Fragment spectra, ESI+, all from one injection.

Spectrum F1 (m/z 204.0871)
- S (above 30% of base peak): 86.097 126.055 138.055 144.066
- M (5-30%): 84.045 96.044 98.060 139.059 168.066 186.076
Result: [M+H-H2O]+ of C8H15NO6; probably N-acetylglucosamine, CC(=O)NC1C(O)OC(CO)C(O)C1O or a near isomer. Likely class: Organooxygen compounds. It comes off at 44 s.
Chance of each structure for C8H15NO6 [M+H-H2O]+: 0.43 N-acetylglucosamine, CC(=O)NC1C(O)OC(CO)C(O)C1O | 0.05 N-Acetyl-D-Mannosamine, CC(=O)NC(C=O)C(O)C(O)C(O)CO | 0.04 CC(=O)NC1C(O)C(O)OC(CO)C1O | 0.48 none of these
Peaks: m/z 84.045 C4H6NO+ | m/z 86.097 C5H12N+ | m/z 96.044 C5H6NO+ | m/z 98.060 C5H8NO+ | m/z 126.055 C6H8NO2+ | m/z 138.055 C7H8NO2+ | m/z 144.066 C6H10NO3+ | m/z 168.066 C8H10NO3+ | m/z 186.076 C8H12NO4+

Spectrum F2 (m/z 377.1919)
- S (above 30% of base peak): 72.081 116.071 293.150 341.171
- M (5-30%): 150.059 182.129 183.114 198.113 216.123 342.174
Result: Ion C16H29N2O8+, likely [M+H]+ of C16H28N2O8; structure open. Likely class: Carboxylic acids and derivatives. This scan alone may not settle the call. It comes off at 52 s.
Chance of each structure for C16H28N2O8 [M+H]+: 0.07 CC(C)C(NCC(=O)C(O)C(O)C(O)CO)C(=O)N1CCCC1C(=O)O (in silico) | 0.04 CC(C)C(NCC1(O)OC(CO)C(O)C1O)C(=O)N1CCCC1C(=O)O (in silico) | 0.89 none of these
Peaks: m/z 72.081 C4H10N+ | m/z 116.071 C5H10NO2+ | m/z 183.114 C9H15N2O2+ | m/z 198.113 C10H16NO3+ | m/z 216.123 C10H18NO4+ | m/z 293.150 C15H21N2O4+ | m/z 341.171 C16H25N2O6+

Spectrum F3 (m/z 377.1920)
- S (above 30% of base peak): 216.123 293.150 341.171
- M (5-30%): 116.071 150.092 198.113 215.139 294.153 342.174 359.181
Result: Ion C16H29N2O8+, likely [M+H]+ of C16H28N2O8; structure open. Likely class: Carboxylic acids and derivatives. It comes off at 40 s.
Chance of each structure for C16H28N2O8 [M+H]+: 0.09 CC(C)C(NCC(=O)C(O)C(O)C(O)CO)C(=O)N1CCCC1C(=O)O (in silico) | 0.05 CC(C)C(NCC1(O)OC(CO)C(O)C1O)C(=O)N1CCCC1C(=O)O (in silico) | 0.86 none of these
Peaks: m/z 116.071 C5H10NO2+ | m/z 150.092 C9H12NO+ | m/z 198.113 C10H16NO3+ | m/z 215.139 C10H19N2O3+ | m/z 216.123 C10H18NO4+ | m/z 293.150 C15H21N2O4+ | m/z 341.171 C16H25N2O6+ | m/z 359.181 C16H27N2O7+

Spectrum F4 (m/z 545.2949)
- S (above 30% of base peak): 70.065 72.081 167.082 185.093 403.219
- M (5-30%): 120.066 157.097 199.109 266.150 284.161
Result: Ion C23H41N6O9+, likely [M+H]+ of C23H40N6O9; structure open. This scan alone may not settle the call. It comes off at 55 s.
Peaks: m/z 70.065 C4H8N+ | m/z 72.081 C4H10N+ | m/z 120.066 C4H10NO3+ | m/z 157.097 C7H13N2O2+ | m/z 167.082 C8H11N2O2+ | m/z 185.093 C8H13N2O3+ | m/z 199.109 C9H15N2O3+ | m/z 266.150 C13H20N3O3+ | m/z 284.161 C13H22N3O4+ | m/z 403.219 C17H31N4O7+

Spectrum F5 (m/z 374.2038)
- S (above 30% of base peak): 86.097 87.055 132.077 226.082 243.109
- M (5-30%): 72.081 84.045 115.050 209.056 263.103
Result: [M+H]+ of C15H27N5O6; a weak lead is Asn-Gln-Ile, CCC(C)C(NC(=O)C(CCC(N)=O)NC(=O)C(N)CC(N)=O)C(=O)O or something close to it. Likely class: Polypeptides. It comes off at 53 s.
Chance of each structure for C15H27N5O6 [M+H]+: 0.20 Asn-Gln-Ile, CCC(C)C(NC(=O)C(CCC(N)=O)NC(=O)C(N)CC(N)=O)C(=O)O | 0.11 Asn-Gln-Leu, CC(C)CC(NC(=O)C(CCC(N)=O)NC(=O)C(N)CC(N)=O)C(=O)O | 0.69 none of these
Peaks: m/z 72.081 C4H10N+ | m/z 84.045 C4H6NO+ | m/z 86.097 C5H12N+ | m/z 87.055 C3H7N2O+ | m/z 115.050 C4H7N2O2+ | m/z 132.077 C4H10N3O2+ | m/z 226.082 C9H12N3O4+ | m/z 243.109 C9H15N4O4+ | m/z 263.103 C13H15N2O4+

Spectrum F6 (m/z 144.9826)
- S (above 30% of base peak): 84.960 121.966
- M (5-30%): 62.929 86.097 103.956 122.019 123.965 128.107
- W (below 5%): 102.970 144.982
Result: Likely inorganic or metal-containing ion. It comes off at 56 s.

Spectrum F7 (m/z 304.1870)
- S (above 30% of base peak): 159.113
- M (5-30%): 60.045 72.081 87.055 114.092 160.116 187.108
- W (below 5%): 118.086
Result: [M+H]+ of C13H25N3O5; a weak lead is Ser-Val-Val, CC(C)C(NC(=O)C(NC(=O)C(N)CO)C(C)C)C(=O)O or something close to it. Likely class: Polypeptides. It comes off at 49 s.
Chance of each structure for C13H25N3O5 [M+H]+: 0.66 Ser-Val-Val, CC(C)C(NC(=O)C(NC(=O)C(N)CO)C(C)C)C(=O)O | 0.34 none of these
Peaks: m/z 60.045 C2H6NO+ | m/z 72.081 C4H10N+ | m/z 87.055 C3H7N2O+ | m/z 114.092 C6H12NO+ | m/z 118.086 C5H12NO2+ | m/z 159.113 C7H15N2O2+ | m/z 187.108 C8H15N2O3+

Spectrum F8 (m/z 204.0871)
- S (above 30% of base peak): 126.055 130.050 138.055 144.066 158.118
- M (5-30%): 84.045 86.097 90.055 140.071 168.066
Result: Composition C8H14NO5+; not identified further. Likely class: Carboxylic acids and derivatives. It comes off at 27 s.
Peaks: m/z 84.045 C4H6NO+ | m/z 86.097 C5H12N+ | m/z 90.055 C3H8NO2+ | m/z 126.055 C6H8NO2+ | m/z 130.050 C5H8NO3+ | m/z 138.055 C7H8NO2+ | m/z 140.071 C7H10NO2+ | m/z 144.066 C6H10NO3+ | m/z 168.066 C8H10NO3+

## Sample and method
Sample origin: Homo sapiens
Instrument: Q Exactive
Preparation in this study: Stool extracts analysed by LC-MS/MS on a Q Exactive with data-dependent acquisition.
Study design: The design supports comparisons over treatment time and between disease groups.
Time: week 2
Material: feces
Clinical group: inflammatory bowel disease
Data set: Untargeted Metabolomics Samples UCSD
Tags: untargeted metabolomics, LCMS
